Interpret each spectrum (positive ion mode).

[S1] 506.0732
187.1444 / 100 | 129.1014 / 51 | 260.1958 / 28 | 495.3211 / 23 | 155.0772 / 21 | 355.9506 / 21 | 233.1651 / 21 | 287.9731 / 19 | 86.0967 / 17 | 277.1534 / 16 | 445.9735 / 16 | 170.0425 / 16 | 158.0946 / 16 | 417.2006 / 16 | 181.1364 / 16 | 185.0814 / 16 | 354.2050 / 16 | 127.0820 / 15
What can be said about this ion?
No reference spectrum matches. No confident formula. Low-mass fragments fit 86.0967 C5H12N+. RT = 4.2 min

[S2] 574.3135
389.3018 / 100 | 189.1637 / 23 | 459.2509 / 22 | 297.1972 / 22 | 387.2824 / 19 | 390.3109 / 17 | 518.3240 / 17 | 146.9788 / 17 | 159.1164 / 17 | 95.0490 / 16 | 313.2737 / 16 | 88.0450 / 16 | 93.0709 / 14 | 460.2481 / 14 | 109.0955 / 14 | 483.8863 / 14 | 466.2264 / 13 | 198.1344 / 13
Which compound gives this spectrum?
Ion formula probably C28H49NO9P+. RT = 6.8 min

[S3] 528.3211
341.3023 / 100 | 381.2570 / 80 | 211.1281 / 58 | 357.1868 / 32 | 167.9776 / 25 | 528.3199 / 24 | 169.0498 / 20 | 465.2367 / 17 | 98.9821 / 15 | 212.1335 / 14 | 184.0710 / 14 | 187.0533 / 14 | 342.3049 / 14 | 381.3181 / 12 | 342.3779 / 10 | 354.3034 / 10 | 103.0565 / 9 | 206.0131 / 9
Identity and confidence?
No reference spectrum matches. No confident formula. RT = 7.3 min

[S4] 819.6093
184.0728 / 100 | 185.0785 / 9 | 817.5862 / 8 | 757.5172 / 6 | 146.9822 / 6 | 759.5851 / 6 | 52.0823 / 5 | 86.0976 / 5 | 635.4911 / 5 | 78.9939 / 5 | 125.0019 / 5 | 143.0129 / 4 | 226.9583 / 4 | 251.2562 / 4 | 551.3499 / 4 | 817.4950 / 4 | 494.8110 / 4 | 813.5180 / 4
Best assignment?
Tentatively the lipid PC O-40:7 (C48H84NO7P, [M+H]+). The selected precursor is its M+1 isotope peak. RT = 9.3 min

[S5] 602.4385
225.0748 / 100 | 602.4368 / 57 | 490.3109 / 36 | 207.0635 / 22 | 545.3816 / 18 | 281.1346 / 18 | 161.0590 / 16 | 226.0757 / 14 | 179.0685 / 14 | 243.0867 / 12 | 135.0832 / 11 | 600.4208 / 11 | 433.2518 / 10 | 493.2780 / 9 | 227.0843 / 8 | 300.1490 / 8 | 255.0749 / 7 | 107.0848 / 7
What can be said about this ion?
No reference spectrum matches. No confident formula. RT = 10.3 min

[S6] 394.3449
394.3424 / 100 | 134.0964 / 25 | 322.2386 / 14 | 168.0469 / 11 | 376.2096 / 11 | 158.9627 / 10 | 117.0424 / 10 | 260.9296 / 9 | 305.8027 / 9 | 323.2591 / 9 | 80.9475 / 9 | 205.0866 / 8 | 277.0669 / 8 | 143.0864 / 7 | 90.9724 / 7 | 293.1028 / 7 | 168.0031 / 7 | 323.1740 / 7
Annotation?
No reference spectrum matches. No confident formula. Low-mass fragments fit 143.0864 C11H11+, 134.0964 C9H12N+. RT = 10.5 min

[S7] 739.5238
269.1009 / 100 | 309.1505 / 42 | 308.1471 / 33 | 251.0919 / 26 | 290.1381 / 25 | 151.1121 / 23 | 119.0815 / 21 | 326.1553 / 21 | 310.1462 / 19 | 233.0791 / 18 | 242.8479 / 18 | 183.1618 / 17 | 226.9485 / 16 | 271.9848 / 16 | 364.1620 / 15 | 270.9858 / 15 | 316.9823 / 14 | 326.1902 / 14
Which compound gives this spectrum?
Ion formula probably C42H76O8P+. Another ion of the same compound would help confirm this. RT = 11.1 min

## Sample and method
Organism: Homo sapiens
Instrument: maXis
Method: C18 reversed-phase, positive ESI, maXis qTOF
Material: sputum
Study: Cross Sectional CF Sputum Samples
Tags: cystic fibrosis, sputum
